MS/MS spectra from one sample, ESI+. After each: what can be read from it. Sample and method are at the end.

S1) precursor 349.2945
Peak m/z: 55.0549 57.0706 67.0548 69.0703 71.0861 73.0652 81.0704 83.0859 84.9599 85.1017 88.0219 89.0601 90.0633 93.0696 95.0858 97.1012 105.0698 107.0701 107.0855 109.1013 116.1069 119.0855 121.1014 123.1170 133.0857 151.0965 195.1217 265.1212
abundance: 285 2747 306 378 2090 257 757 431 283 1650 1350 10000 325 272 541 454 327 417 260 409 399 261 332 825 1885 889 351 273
annotation: - [C4H9+] - - [C5H11+] - [C6H9+] [C6H11+] - [C6H13+] - - - - [C7H11+] [C7H13+] - [C4H11O3+] - [C8H13+] - - - [C9H15+] - [C6H15O4+ (C13H26O lost)] - -
Interpretation: Tentatively 2-[2-[2-(2-undecoxyethoxy)ethoxy]ethoxy]ethanol, CCCCCCCCCCCOCCOCCOCCOCCO or a related isomer (C19H40O5, [M+H]+). Retention 50.4 min.
Possible structures for C19H40O5 [M+H]+ (probability): 2-[2-[2-(2-undecoxyethoxy)ethoxy]ethoxy]ethanol, CCCCCCCCCCCOCCOCCOCCOCCO (43%); other (57%)

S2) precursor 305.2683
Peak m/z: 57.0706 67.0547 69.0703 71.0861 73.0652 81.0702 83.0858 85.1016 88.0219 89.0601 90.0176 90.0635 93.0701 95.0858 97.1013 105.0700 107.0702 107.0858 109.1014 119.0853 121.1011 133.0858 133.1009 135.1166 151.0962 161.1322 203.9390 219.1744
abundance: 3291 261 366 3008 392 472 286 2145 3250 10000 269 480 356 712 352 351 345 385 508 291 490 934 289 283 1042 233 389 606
annotation: [C4H9+] - - [C5H11+] - [C6H9+] - [C6H13+] - - - - - [C7H11+] - - - - [C8H13+ (C9H24O4 lost)] - [C9H13+ (C8H24O4 lost)] - - - [C6H15O4+ (C11H22 lost)] - - -
Interpretation: Tentatively 2-[2-(2-undecoxyethoxy)ethoxy]ethanol, CCCCCCCCCCCOCCOCCOCCO or a related isomer (C17H36O4, [M+H]+). Class: Organooxygen compounds. Retention 50.4 min.
Possible structures for C17H36O4 [M+H]+ (probability): 2-[2-(2-undecoxyethoxy)ethoxy]ethanol, CCCCCCCCCCCOCCOCCOCCO (67%); 2-[2-[2-(2-methyldecoxy)ethoxy]ethoxy]ethanol, CCCCCCCCC(C)COCCOCCOCCO (4%); other (29%)

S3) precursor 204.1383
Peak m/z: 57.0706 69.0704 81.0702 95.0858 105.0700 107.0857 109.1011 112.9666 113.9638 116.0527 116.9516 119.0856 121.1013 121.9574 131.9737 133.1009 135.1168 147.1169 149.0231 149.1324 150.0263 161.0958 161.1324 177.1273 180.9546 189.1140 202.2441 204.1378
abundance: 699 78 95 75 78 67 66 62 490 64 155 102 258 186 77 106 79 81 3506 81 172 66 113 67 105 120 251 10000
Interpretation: Tentative composition C13H18NO+. Retention 50.4 min.

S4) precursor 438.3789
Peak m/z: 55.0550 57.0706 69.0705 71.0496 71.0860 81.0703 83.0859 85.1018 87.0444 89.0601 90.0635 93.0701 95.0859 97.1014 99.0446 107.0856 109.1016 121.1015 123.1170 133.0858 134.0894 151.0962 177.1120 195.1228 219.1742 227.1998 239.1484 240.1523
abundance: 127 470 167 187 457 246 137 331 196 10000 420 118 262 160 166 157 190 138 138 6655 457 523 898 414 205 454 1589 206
annotation: - [C4H9+] - - [C5H11+] - - - - - - - - - - - - - - - - [C6H15O4+] - [C8H19O5+] - - [C10H23O6+ (C13H29N lost)] -
Interpretation: Likely formula C23H48O6 ([M+NH4]+, ion C23H52NO6+). Class: Organooxygen compounds. Retention 50.4 min.
Possible structures for C23H48O6 [M+NH4]+ (probability): 2-[2-[2-[2-(2-tridecoxyethoxy)ethoxy]ethoxy]ethoxy]ethanol, CCCCCCCCCCCCCOCCOCCOCCOCCOCCO (13%); CCCCCCCCCCCC(C)OCCOCCOCCOCCOCCO (in silico) (8%); CCCCCCCC(CCCCC)OCCOCCOCCOCCOCCO (3%); other (76%)

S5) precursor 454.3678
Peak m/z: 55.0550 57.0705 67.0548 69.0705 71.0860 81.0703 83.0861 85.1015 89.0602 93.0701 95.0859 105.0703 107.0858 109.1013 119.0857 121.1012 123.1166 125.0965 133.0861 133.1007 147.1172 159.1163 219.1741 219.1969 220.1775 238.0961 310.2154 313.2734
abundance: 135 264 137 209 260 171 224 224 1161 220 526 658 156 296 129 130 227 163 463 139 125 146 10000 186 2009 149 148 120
annotation: - - - - - - - - - - [C7H11+] [C8H9+] - - - - - - - - - - [C15H23O+] - - - - -
Interpretation: Tentative composition C30H48NO2+. Retention 50.4 min.

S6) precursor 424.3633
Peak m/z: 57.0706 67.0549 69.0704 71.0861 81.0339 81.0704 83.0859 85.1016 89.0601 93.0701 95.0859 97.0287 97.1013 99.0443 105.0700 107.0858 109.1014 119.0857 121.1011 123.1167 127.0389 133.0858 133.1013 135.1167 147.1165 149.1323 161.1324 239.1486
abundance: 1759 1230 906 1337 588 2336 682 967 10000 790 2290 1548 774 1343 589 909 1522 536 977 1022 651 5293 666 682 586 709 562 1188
annotation: [C4H9+] [C5H7+] [C5H9+] [C5H11+] [C5H5O+] [C6H9+] [C6H11+] [C6H13+] - [C7H9+] [C7H11+] [C5H5O2+] [C7H13+] [C5H7O2+] [C8H9+] [C8H11+] [C8H13+] [C9H11+] [C9H13+] [C9H15+] [C6H7O3+] - [C10H13+] [C10H15+] [C11H15+] [C11H17+] [C12H17+] [C10H23O6+ (C12H27N lost)]
Interpretation: [M+NH4]+ of C22H46O6; probably Laureth-5, CCCCCCCCCCCCOCCOCCOCCOCCOCCO or a near isomer. Class: Organooxygen compounds. Retention 50.4 min.
Possible structures for C22H46O6 [M+NH4]+ (probability): Laureth-5, CCCCCCCCCCCCOCCOCCOCCOCCOCCO (9%); CCCCCCCCCCC(C)OCCOCCOCCOCCOCCO (8%); CCCCCCCCCC(CC)OCCOCCOCCOCCOCCO (5%); other (78%)

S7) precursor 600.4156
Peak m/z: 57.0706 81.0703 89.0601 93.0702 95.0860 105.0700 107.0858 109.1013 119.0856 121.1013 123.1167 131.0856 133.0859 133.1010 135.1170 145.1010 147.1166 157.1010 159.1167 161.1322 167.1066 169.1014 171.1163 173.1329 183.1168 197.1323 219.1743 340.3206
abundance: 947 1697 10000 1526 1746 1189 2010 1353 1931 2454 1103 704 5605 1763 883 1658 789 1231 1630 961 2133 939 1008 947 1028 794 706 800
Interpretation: Small ions: 173.1329 C13H17+, 169.1014 C13H13+, 161.1322 C12H17+, 159.1167 C12H15+, 157.1010 C12H13+, 147.1166 C11H15+, 145.1010 C11H13+, 135.1170 C10H15+, 133.1010 C10H13+, 133.0859 C6H13O3+, 131.0856 C10H11+, 123.1167 C9H15+, 121.1013 C9H13+, 119.0856 C9H11+, 109.1013 C8H13+, 107.0858 C8H11+, 105.0700 C8H9+, 95.0860 C7H11+, 93.0702 C7H9+, 89.0601 C4H9O2+, 81.0703 C6H9+. Retention 50.4 min.

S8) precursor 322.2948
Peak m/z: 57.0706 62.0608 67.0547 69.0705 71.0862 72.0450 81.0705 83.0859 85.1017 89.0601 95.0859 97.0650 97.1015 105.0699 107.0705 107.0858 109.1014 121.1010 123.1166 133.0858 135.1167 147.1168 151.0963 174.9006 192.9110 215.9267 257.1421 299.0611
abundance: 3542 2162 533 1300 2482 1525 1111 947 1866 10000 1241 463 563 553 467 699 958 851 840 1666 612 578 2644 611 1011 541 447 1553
annotation: [C4H9+] - [C5H7+] [C5H9+] [C5H11+] - [C6H9+] [C6H11+] [C6H13+] - [C7H11+] [C6H9O+] [C7H13+] [C8H9+] [C4H11O3+] [C8H11+] [C8H13+] [C9H13+] [C9H15+ (C8H25NO4 lost)] - [C10H15+ (C7H25NO4 lost)] [C11H15+ (C6H25NO4 lost)] [C6H15O4+ (C11H25N lost)] - - - - -
Interpretation: Tentative composition C17H40NO4+. Another ion of the same compound would help confirm this. Retention 50.3 min.

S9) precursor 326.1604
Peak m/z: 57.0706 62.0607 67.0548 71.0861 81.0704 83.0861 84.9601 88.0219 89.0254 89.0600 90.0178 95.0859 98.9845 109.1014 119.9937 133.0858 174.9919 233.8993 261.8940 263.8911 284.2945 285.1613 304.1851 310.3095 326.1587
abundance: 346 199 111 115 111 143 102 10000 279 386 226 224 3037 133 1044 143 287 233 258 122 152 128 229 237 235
annotation: - - - - - - - [C3H6NS+] - - - - - - [C3H6NS2+] - - - - - - - - - [C17H28NOS2+ (precursor)]
Interpretation: Tentatively CN(C)C(=S)Sc1cc(C(C)(C)C)c(O)c(C(C)(C)C)c1 or a related isomer (C17H27NOS2, [M+H]+). Retention 50.4 min.
Possible structures for C17H27NOS2 [M+H]+ (probability): CN(C)C(=S)Sc1cc(C(C)(C)C)c(O)c(C(C)(C)C)c1 (28%); other (72%)

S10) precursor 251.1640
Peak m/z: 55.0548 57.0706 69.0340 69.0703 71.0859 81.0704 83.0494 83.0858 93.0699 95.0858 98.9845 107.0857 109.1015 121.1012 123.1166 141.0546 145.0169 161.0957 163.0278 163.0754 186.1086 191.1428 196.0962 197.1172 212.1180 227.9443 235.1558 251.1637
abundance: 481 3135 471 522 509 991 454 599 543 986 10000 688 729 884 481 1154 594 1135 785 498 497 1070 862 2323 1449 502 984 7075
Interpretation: Likely formula C15H22O3 ([M+H]+, ion C15H23O3+). Retention 50.4 min.

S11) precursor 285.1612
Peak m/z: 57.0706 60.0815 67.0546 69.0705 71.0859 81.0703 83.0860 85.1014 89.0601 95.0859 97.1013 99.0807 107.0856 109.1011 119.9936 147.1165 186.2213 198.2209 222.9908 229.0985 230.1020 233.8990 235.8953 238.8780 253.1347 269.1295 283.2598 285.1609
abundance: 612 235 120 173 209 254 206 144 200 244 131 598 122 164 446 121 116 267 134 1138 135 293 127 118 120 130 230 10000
annotation: [C4H9+] - [C5H7+] [C5H9+] [C5H11+] [C6H9+] [C6H11+] [C6H13+] - [C7H11+ (C10H15KO lost)] [C7H13+ (C10H13KO lost)] [C6H11O+ (C11H15K lost)] [C8H11+ (C9H15KO lost)] [C8H13+ (C9H13KO lost)] - [C11H15+ (C6H11KO lost)] - - - [C13H18KO+ (C4H8 lost)] - - - - [C16H22K+ (CH4O lost)] - - [C17H26KO+ (precursor)]
Interpretation: Tentative composition C17H26KO+. Another ion of the same compound would help confirm this. Retention 50.4 min.

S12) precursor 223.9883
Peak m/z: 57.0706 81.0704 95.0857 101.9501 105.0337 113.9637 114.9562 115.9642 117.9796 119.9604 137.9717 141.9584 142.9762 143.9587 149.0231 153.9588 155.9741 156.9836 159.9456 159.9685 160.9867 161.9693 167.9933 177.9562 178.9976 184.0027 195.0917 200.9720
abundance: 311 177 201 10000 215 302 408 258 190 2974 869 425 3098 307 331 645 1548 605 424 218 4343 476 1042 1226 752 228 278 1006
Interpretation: Reads as inorganic or metal-containing ion. Retention 50.4 min.

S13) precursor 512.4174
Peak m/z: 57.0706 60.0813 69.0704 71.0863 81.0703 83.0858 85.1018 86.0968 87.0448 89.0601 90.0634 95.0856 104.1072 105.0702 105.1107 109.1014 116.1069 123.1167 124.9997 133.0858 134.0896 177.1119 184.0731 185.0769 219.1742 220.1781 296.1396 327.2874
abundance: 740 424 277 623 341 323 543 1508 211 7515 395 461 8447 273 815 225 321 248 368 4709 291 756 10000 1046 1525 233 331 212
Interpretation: Small ions: 133.0858 C6H13O3+, 104.1072 C5H14NO+, 89.0601 C4H9O2+, 86.0968 C5H12N+. Retention 50.4 min.

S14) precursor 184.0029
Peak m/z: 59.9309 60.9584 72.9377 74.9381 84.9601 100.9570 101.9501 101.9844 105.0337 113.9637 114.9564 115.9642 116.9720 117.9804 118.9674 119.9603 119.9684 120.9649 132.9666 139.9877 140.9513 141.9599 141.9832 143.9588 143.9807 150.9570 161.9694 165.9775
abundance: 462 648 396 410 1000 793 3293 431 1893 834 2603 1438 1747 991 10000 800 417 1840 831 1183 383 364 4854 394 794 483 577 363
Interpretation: Reads as inorganic or metal-containing ion. Retention 50.3 min.

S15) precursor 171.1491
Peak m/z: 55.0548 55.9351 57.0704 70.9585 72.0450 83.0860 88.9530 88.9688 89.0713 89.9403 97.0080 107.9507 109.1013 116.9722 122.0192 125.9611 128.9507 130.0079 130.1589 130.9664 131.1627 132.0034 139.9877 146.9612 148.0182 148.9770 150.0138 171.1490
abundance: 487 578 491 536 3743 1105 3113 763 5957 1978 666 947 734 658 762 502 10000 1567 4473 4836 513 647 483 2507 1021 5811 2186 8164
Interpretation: Tentative composition C9H19N2O+. Much of the strong signal is not assigned to this ion. Retention 50.3 min.

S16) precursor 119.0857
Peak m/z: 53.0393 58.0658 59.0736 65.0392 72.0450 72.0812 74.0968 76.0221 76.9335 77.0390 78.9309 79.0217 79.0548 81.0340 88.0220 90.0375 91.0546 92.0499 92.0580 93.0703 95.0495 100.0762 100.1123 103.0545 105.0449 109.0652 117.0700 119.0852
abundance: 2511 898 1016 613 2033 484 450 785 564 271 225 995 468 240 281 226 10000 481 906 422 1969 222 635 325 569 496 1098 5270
annotation: [C4H5+ (C5H6 lost)] - - [C5H5+ (C4H6 lost)] - - - - - - - - [C6H7+ (C3H4 lost)] - - - [C7H7+ (C2H4 lost)] - - [C7H9+ (C2H2 lost)] - - - - - - - [C9H11+ (precursor)]
Interpretation: Tentative composition C9H11+. May be an in-source fragment. Retention 50.3 min.

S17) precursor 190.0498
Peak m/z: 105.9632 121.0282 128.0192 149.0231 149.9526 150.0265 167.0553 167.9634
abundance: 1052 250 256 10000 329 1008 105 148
annotation: - - - [C8H5O3+ (C2H3N lost)] - - - -
Interpretation: Tentative composition C10H8NO3+. Retention 50.4 min.

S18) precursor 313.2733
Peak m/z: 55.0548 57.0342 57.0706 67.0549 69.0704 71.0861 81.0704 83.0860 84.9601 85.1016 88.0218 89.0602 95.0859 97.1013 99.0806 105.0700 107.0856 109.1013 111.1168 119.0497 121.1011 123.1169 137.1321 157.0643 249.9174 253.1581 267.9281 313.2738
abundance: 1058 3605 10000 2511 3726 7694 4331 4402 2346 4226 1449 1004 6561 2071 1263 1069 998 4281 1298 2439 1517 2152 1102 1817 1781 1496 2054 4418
annotation: [C4H7+] [C3H5O+] [C4H9+] [C5H7+] [C5H9+] [C5H11+] [C6H9+] [C6H11+] - [C6H13+] - - [C7H11+] [C7H13+] [C6H11O+] [C8H9+] [C8H11+] [C8H13+] [C8H15+] - [C9H13+ (C10H24O3 lost)] [C9H15+ (C10H22O3 lost)] [C10H17+ (C9H20O3 lost)] - - - - [C19H37O3+ (precursor)]
Interpretation: Probably MG 16:0, C19H38O4, as [M+H-H2O]+. Retention 50.5 min.

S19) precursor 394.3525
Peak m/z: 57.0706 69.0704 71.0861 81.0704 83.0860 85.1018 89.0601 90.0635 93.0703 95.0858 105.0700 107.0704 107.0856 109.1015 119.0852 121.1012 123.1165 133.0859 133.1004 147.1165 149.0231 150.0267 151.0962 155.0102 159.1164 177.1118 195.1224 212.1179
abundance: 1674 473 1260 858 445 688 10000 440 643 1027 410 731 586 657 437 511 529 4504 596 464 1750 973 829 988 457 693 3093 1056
annotation: [C4H9+] [C5H9+] [C5H11+] [C6H9+] [C6H11+] [C6H13+] - - [C7H9+] [C7H11+] [C8H9+] [C4H11O3+] [C8H11+] [C8H13+] [C9H11+] [C9H13+] [C9H15+] - [C10H13+] [C11H15+] - - [C6H15O4+] - [C12H15+] - [C8H19O5+ (C13H29N lost)] -
Interpretation: Tentative composition C21H48NO5+. Retention 50.4 min.
Possible structures for C21H44O5 [M+NH4]+ (probability): 2-[2-[2-(2-tridecoxyethoxy)ethoxy]ethoxy]ethanol, CCCCCCCCCCCCCOCCOCCOCCOCCO (29%); other (71%)

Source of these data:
Source: Nelumbo nucifera
Acquired on: Q Exactive
Study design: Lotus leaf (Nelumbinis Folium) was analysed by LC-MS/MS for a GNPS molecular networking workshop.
Sample metadata: material: leaf; method: Q Exactive
Dataset: Workshop molecular network
Keywords: Lotus leaf (Nelumbinis Folium), GNPS
